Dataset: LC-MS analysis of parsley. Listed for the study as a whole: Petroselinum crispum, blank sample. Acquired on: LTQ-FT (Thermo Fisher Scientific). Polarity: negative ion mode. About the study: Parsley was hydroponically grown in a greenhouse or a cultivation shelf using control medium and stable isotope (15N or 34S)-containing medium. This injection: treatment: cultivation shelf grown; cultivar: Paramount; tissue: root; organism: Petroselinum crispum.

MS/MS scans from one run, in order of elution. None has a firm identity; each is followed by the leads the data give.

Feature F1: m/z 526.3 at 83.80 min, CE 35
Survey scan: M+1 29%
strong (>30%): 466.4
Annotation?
Ion formula probably C24H49NO9P-. This scan alone may not settle the call.

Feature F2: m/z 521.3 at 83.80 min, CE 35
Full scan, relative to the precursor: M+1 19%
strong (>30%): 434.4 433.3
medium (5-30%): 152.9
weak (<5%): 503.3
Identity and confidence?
Ion formula probably C24H43NO9P-. What was isolated is the M+1 isotope of that ion.

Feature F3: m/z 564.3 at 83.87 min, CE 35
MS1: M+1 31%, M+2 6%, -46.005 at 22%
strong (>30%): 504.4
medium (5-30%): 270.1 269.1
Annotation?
Ion formula probably C27H51NO9P-. This scan alone may not settle the call.

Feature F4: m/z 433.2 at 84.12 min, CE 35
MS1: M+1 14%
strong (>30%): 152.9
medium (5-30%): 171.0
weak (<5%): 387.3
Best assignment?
Ion formula probably C21H38O7P-. This scan alone may not settle the call.

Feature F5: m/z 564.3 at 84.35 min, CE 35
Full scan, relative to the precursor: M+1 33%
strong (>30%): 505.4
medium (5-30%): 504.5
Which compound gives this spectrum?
The ion is C27H51NO9P-. This scan alone may not settle the call.

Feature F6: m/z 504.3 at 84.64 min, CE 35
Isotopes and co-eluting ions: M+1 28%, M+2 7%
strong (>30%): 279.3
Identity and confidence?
The ion is C25H47NO7P-. This scan alone may not settle the call.

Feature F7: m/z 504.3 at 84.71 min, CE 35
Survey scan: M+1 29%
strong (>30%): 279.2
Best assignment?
C25H47NO7P-; most likely C25H48NO7P as [M-H]-. No structure assigned. Class: Glycerophospholipids. This scan alone may not settle the call.
Ranked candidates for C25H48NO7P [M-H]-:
CCCCCC=CCC=CCCCCCCCC(=O)OCC(O)COP(=O)(O)OCCN(C)C (in silico), p=0.12
CCCCCC=CCC=CCCCCCCCC(=O)OC(CO)COP(=O)(O)OCCN(C)C, p=0.12
not listed, p=0.76

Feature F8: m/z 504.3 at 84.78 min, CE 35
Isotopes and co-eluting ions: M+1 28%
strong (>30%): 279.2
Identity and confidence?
The ion is C25H47NO7P-. This scan alone may not settle the call.

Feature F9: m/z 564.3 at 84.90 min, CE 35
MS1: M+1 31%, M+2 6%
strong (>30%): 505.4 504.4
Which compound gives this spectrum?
Ion formula probably C27H51NO9P-. Another ion of the same compound would help confirm this.

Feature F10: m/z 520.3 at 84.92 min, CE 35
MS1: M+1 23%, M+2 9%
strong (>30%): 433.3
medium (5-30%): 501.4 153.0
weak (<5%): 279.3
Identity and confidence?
Ion formula probably C24H43NO9P-. This scan alone may not settle the call.

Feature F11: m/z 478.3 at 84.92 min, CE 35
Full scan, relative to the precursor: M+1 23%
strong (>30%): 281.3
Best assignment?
Ion formula probably C23H45NO7P-. This scan alone may not settle the call.

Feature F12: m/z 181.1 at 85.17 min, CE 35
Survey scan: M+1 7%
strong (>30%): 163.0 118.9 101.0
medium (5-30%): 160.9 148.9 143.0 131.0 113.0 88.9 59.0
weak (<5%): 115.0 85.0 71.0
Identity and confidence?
The ion is C6H13O6-. This scan alone may not settle the call.

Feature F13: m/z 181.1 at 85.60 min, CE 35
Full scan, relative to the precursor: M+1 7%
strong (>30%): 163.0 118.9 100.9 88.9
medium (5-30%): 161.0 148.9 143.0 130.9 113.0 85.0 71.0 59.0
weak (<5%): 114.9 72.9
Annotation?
The ion is C6H13O6-. This scan alone may not settle the call.

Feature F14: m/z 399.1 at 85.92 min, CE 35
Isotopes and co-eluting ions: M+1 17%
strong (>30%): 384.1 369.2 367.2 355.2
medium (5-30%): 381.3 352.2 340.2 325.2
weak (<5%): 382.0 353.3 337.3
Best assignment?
Ion formula probably C22H23O7-. This scan alone may not settle the call.

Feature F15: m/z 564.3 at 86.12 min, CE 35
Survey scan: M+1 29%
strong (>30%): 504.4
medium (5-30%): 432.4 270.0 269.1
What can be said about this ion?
Ion formula probably C27H51NO9P-. This scan alone may not settle the call.

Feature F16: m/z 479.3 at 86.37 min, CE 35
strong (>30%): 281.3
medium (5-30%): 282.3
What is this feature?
The ion is C23H45NO7P-. What was isolated is the M+1 isotope of that ion.

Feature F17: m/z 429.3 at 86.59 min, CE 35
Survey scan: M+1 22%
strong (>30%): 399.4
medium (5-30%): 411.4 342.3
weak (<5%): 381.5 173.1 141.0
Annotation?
Ion formula probably C22H41N2O6-. This scan alone may not settle the call.

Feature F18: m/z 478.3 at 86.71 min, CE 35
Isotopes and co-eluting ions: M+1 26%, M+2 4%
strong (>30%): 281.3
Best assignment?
The ion is C23H45NO7P-. This scan alone may not settle the call.

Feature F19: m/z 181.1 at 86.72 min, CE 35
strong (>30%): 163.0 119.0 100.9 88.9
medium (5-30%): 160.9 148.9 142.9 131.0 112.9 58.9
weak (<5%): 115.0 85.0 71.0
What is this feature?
The ion is C6H13O6-. This scan alone may not settle the call.

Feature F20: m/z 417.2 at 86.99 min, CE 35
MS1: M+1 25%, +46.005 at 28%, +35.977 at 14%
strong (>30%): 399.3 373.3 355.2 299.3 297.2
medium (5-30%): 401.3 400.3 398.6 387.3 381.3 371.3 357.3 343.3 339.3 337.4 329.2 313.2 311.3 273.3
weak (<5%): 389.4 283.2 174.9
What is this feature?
Ion formula probably C23H29O7-. This scan alone may not settle the call.

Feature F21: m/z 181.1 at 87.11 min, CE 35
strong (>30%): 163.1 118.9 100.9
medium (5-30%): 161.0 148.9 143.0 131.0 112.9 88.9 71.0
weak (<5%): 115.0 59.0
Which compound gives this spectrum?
The ion is C6H13O6-. This scan alone may not settle the call.

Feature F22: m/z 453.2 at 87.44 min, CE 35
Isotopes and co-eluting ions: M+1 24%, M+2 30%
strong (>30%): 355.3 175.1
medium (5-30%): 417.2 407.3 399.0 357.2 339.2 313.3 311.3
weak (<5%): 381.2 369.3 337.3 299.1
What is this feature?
The ion is C23H30ClO7-. Another ion of the same compound would help confirm this.
